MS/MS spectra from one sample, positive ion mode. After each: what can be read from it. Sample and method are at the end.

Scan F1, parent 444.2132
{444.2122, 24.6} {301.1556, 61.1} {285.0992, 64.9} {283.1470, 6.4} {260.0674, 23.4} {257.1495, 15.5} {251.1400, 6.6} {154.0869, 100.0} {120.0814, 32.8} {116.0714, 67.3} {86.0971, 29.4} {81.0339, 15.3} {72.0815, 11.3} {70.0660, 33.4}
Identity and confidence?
Fragments with one fitting formula: 154.0869 C8H12NO2+, 120.0814 C8H10N+, 116.0714 C5H10NO2+, 86.0971 C5H12N+, 81.0339 C5H5O+, 72.0815 C4H10N+, 70.0660 C4H8N+. Eluted at 569 s.

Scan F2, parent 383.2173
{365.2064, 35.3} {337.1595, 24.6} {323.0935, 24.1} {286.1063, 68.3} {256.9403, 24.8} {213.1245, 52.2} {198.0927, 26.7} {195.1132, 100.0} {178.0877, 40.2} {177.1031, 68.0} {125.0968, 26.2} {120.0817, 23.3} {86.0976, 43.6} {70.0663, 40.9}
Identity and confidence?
Fragments with one fitting formula: 125.0968 C8H13O+, 120.0817 C8H10N+. Eluted at 569 s.

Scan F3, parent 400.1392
{382.1826, 17.2} {287.1365, 8.4} {253.1179, 7.2} {213.0868, 6.9} {197.1287, 7.0} {195.0769, 7.1} {160.1338, 46.7} {153.0184, 8.4}(C7H5O4+) {142.1601, 28.0} {116.0710, 7.5}(C5H10NO2+) {86.0973, 100.0}(C5H12N+) {84.0449, 17.0}(C4H6NO+) {72.0814, 14.2}(C4H10N+) {70.0660, 23.1}(C4H8N+)
What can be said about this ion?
Best ion formula, uncertain: C21H22NO7+. Another ion of the same compound would help confirm this. Estimated probability 0.58. Eluted at 569 s.

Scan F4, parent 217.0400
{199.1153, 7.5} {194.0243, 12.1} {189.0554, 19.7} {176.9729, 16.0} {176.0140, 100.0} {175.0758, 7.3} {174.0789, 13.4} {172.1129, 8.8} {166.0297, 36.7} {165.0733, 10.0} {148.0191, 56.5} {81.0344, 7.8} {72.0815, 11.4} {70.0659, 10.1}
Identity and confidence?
Fragments with one fitting formula: 81.0344 C5H5O+, 70.0659 C4H8N+. Eluted at 569 s.

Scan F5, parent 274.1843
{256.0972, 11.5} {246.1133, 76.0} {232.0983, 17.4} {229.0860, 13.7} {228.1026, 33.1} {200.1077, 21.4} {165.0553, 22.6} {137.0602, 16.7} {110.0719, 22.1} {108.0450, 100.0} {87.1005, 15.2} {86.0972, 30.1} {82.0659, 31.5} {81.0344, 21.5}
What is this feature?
Fragments with one fitting formula: 86.0972 C5H12N+, 82.0659 C5H8N+. Eluted at 569 s.

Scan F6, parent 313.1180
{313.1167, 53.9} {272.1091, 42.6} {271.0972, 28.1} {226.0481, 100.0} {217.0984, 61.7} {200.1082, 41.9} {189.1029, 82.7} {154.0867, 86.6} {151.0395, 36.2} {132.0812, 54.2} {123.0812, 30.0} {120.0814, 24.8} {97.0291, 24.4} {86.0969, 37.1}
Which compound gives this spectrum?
Fragments with one fitting formula: 154.0867 C8H12NO2+, 132.0812 C9H10N+, 123.0812 C8H11O+, 120.0814 C8H10N+, 97.0291 C5H5O2+, 86.0969 C5H12N+. Eluted at 569 s.

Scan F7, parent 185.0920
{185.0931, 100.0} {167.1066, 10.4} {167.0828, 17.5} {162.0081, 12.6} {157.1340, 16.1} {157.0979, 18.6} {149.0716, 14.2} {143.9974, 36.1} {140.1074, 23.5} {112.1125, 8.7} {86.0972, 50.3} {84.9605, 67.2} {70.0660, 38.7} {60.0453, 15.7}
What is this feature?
Composition C8H13N2O3+; not identified further. Eluted at 569 s.

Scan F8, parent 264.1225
{264.1229, 86.3}(C14H18NO4+ (precursor)) {246.1128, 30.2}(C14H16NO3+) {236.1490, 46.2} {218.1188, 12.9}(C13H16NO2+) {218.0808, 10.5} {190.0862, 10.1}(C11H12NO2+) {189.1389, 35.9} {168.1015, 8.5} {153.0545, 9.8}(C8H9O3+) {135.0804, 11.6}(C9H11O+) {120.0811, 9.6}(C8H10N+) {82.0376, 30.6} {81.0343, 100.0}(C5H5O+) {70.0660, 29.6}(C4H8N+)
Which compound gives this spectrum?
C14H18NO4+; most likely C14H17NO4 as [M+H]+. No structure assigned. Estimated probability 0.72. Eluted at 569 s.

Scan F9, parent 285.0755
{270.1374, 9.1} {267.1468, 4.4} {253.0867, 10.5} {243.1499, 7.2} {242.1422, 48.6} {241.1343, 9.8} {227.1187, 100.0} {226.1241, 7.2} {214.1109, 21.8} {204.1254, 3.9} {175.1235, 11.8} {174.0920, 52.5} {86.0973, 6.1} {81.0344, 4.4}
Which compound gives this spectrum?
Composition C16H13O5+; not identified further. A better scan would help confirm this. Eluted at 570 s.

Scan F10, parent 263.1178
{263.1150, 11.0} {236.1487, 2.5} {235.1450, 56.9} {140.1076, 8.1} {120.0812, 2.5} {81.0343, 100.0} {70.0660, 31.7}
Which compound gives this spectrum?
Fragments with one fitting formula: 140.1076 C8H14NO+, 81.0343 C5H5O+, 70.0660 C4H8N+. Eluted at 570 s.

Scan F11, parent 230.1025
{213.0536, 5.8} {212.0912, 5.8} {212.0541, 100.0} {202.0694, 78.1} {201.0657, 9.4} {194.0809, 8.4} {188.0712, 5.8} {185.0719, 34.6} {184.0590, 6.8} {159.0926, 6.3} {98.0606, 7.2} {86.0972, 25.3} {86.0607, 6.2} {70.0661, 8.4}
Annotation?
Best ion formula, uncertain: C10H16NO5+. This spectrum alone may not be enough to confirm it. Eluted at 570 s.

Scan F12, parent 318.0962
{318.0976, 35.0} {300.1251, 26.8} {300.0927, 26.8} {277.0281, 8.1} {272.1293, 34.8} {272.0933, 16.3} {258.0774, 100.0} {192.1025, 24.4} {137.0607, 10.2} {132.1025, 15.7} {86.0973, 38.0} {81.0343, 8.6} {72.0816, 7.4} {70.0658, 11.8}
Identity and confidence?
Best ion formula, uncertain: C16H16NO6+. Eluted at 570 s.

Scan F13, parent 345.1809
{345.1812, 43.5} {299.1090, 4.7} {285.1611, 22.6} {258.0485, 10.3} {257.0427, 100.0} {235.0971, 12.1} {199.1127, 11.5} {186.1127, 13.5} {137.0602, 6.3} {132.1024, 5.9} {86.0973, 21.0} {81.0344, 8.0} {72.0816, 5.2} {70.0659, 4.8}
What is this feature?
Best ion formula, uncertain: C19H25N2O4+. This spectrum alone may not be enough to confirm it. Eluted at 570 s.

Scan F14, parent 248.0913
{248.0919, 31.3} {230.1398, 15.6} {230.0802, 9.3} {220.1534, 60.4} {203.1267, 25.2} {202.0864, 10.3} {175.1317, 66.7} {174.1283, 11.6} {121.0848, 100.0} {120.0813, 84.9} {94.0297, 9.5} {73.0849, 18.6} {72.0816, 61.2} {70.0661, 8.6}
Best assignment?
Composition C13H14NO4+; not identified further. A better scan would help confirm this. Eluted at 570 s.

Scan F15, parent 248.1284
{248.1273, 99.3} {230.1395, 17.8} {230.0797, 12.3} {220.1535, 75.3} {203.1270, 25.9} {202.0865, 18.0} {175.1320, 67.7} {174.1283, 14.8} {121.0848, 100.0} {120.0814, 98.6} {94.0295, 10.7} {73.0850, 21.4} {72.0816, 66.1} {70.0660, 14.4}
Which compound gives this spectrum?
Mass differences fit C2H6O to 202.0865, C2H2O3 to 174.1283. Fragments with one fitting formula: 174.1283 C12H16N+, 120.0814 C8H10N+, 94.0295 C5H4NO+, 72.0816 C4H10N+, 70.0660 C4H8N+. Eluted at 570 s.

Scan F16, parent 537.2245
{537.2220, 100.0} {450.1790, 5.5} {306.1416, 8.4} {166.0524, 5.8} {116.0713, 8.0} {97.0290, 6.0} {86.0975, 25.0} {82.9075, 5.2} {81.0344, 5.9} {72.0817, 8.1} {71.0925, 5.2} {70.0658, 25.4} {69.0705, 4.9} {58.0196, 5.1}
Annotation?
Fragments with one fitting formula: 116.0713 C5H10NO2+, 97.0290 C5H5O2+, 81.0344 C5H5O+, 72.0817 C4H10N+, 70.0658 C4H8N+, 69.0705 C5H9+. Eluted at 570 s.

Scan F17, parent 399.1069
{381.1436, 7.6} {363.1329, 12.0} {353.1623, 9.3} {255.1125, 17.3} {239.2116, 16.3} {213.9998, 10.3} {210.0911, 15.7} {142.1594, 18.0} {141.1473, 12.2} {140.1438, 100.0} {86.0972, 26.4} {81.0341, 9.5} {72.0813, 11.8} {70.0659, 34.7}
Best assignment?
Mass differences fit HCl to 363.1329. Fragments with one fitting formula: 142.1594 C9H20N+, 140.1438 C9H18N+, 86.0972 C5H12N+, 81.0341 C5H5O+, 72.0813 C4H10N+, 70.0659 C4H8N+. Eluted at 570 s.

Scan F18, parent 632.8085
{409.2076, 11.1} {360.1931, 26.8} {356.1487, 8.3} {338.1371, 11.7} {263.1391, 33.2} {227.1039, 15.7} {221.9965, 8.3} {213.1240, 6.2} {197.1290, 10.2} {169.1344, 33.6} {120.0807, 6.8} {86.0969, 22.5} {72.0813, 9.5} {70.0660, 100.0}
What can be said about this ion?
Fragments with one fitting formula: 169.1344 C9H17N2O+, 86.0969 C5H12N+, 72.0813 C4H10N+, 70.0660 C4H8N+. Eluted at 570 s.

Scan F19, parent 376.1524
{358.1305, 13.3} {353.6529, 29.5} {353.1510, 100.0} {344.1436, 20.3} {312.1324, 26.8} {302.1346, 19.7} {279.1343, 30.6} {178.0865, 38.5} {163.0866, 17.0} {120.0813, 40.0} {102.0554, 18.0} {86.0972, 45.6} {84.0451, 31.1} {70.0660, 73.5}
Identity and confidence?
Fragments with one fitting formula: 120.0813 C8H10N+, 102.0554 C4H8NO2+, 86.0972 C5H12N+, 84.0451 C4H6NO+, 70.0660 C4H8N+. Eluted at 570 s.

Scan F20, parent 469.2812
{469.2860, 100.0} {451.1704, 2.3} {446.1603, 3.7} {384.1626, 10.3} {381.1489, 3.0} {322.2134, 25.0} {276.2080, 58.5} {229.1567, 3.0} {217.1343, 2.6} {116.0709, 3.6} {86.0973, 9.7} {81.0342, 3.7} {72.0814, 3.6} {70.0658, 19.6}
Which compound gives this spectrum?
Fragments with one fitting formula: 116.0709 C5H10NO2+, 86.0973 C5H12N+, 81.0342 C5H5O+, 72.0814 C4H10N+, 70.0658 C4H8N+. Eluted at 570 s.

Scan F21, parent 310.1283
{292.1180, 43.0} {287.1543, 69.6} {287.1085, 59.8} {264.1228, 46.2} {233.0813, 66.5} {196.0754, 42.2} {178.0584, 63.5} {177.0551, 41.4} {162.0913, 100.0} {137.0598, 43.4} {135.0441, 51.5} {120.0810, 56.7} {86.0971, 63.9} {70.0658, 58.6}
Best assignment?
Fragments with one fitting formula: 120.0810 C8H10N+, 86.0971 C5H12N+, 70.0658 C4H8N+. Eluted at 570 s.

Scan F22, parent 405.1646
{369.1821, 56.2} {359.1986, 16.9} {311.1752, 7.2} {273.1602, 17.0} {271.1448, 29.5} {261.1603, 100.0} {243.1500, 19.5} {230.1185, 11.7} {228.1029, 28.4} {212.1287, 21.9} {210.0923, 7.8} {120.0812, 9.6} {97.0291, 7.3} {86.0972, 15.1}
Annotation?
Fragments with one fitting formula: 120.0812 C8H10N+, 97.0291 C5H5O2+, 86.0972 C5H12N+. Eluted at 571 s.

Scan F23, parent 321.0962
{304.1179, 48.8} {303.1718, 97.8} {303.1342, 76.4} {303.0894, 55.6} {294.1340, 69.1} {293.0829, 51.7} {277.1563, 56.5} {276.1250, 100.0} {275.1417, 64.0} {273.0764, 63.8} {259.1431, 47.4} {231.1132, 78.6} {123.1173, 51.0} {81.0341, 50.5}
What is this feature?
Fragments with one fitting formula: 123.1173 C9H15+, 81.0341 C5H5O+. Eluted at 571 s.

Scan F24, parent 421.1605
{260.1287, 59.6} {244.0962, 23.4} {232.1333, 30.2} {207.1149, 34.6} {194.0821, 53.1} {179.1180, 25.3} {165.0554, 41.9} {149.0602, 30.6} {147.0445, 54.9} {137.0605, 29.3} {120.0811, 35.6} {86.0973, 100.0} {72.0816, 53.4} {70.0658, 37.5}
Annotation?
Fragments with one fitting formula: 137.0605 C8H9O2+, 120.0811 C8H10N+, 86.0973 C5H12N+, 72.0816 C4H10N+, 70.0658 C4H8N+. Eluted at 571 s.

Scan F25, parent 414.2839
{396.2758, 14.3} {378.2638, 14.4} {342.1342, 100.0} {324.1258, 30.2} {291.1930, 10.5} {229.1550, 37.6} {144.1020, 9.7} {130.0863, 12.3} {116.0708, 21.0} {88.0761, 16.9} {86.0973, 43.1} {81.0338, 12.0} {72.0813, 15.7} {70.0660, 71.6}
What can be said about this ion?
Mass differences fit H2O to 396.2758, 2 H2O to 378.2638. Fragments with one fitting formula: 116.0708 C5H10NO2+, 88.0761 C4H10NO+, 86.0973 C5H12N+, 81.0338 C5H5O+, 72.0813 C4H10N+, 70.0660 C4H8N+. Eluted at 571 s.

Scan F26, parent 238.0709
{238.0677, 68.0} {220.1341, 79.7} {220.0968, 36.2} {220.0617, 19.0}(C11H10NO4+) {197.1300, 36.1} {192.1375, 35.3} {192.1011, 66.5} {192.0665, 39.3}(C10H10NO3+) {164.0709, 26.0}(C9H10NO2+) {152.0712, 25.1}(C8H10NO2+) {142.0504, 20.8}(C6H8NO3+) {135.0446, 100.0}(C8H7O2+) {125.0237, 19.9}(C6H5O3+) {109.0290, 36.4}(C6H5O2+)
What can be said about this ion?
C11H12NO5+; most likely C11H11NO5 as [M+H]+. No structure assigned. Estimated probability 0.77. Eluted at 571 s.

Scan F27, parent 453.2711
{310.1190, 23.6} {259.0956, 5.9} {257.1868, 15.6}(C13H25N2O3+) {229.1558, 44.5}(C11H21N2O3+) {227.0822, 6.6}(C13H11N2O2+) {197.1290, 79.8}(C10H17N2O2+) {169.1342, 32.4}(C9H17N2O+) {149.0597, 6.9}(C9H9O2+) {144.1025, 36.6}(C7H14NO2+) {116.0713, 92.6}(C5H10NO2+) {86.0972, 100.0}(C5H12N+) {81.0340, 7.1}(C5H5O+) {72.0813, 7.0}(C4H10N+) {70.0660, 65.8}(C4H8N+)
Annotation?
C22H37N4O6+; most likely C22H36N4O6 as [M+H]+. No structure assigned. Estimated probability 0.75. Eluted at 571 s.

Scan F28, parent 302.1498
{302.1496, 100.0}(C16H20N3O3+ (precursor)) {284.0936, 13.3} {274.1562, 88.0}(C15H20N3O2+) {256.1456, 27.7}(C15H18N3O+) {256.0973, 14.8}(C15H14NO3+) {255.1347, 45.3} {230.1659, 45.0}(C14H20N3+) {177.1115, 30.0} {176.1078, 15.6}(C11H14NO+) {151.0394, 12.5}(C8H7O3+) {138.0554, 26.1}(C7H8NO2+) {137.1078, 16.6}(C8H13N2+) {94.0659, 86.3}(C6H8N+) {86.0971, 12.7}(C5H12N+)
What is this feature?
C16H20N3O3+; most likely C16H19N3O3 as [M+H]+. No structure assigned. Estimated probability 0.80. Eluted at 571 s.

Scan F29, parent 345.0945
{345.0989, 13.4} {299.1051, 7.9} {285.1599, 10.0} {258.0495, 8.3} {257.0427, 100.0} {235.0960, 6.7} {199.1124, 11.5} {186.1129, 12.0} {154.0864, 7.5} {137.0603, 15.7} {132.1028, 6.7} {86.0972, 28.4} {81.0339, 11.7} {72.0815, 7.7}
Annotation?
Fragments with one fitting formula: 132.1028 C6H14NO2+, 86.0972 C5H12N+, 81.0339 C5H5O+, 72.0815 C4H10N+. Eluted at 571 s.

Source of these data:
Source given for the study: cereal vinegar sediment (food)
MS platform: Q Exactive HF-X
Study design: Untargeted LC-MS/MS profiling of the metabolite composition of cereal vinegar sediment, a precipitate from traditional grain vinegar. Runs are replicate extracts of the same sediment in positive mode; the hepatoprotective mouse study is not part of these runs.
Extract: 80% methanol
Method: positive mode, HSS T3, Q Exactive HF-X
Material: cereal vinegar sediment
Study: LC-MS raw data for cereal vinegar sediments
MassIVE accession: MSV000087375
